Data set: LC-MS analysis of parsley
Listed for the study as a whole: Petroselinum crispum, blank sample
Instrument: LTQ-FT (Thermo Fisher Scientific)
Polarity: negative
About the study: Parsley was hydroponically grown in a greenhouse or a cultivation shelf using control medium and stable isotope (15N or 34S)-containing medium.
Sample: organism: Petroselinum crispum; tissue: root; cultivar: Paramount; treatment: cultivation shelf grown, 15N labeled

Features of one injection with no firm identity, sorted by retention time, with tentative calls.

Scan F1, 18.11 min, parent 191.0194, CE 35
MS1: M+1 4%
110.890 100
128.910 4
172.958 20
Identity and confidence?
Reads as inorganic or metal-containing ion. This scan alone may not settle the call. Estimated probability 0.78.

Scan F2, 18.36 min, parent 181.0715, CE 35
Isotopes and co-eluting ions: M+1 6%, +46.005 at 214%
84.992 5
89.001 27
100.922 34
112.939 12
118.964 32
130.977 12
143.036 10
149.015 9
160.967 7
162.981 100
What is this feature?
Tentative composition C6H13O6-. Much of the strong signal is not assigned to this ion.

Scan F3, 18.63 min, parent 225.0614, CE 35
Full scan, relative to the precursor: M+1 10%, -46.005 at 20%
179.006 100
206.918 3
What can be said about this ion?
Tentative composition C7H13O8-. This scan alone may not settle the call. Much of the strong signal is not assigned to this ion.

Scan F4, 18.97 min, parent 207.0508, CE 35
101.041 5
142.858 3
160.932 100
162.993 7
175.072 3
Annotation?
Tentative composition C7H11O7-. Much of the strong signal is not assigned to this ion.

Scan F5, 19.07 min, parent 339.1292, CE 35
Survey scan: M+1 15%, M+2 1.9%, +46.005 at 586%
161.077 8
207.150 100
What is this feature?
Tentative composition C13H23O10-. This scan alone may not settle the call. Much of the strong signal is not assigned to this ion.

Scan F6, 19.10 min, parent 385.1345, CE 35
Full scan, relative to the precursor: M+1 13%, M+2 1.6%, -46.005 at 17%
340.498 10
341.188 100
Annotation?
Tentative composition C14H25O12-. Another ion of the same compound would help confirm this. Much of the strong signal is not assigned to this ion.

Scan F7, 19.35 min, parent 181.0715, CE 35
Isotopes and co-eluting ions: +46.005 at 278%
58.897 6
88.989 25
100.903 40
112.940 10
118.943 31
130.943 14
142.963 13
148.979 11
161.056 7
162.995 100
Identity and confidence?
Tentative composition C6H13O6-. Much of the strong signal is not assigned to this ion.

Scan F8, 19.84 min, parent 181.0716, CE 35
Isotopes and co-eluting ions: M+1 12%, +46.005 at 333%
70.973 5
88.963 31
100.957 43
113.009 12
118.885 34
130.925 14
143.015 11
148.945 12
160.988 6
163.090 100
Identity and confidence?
Tentative composition C6H13O6-. Much of the strong signal is not assigned to this ion.
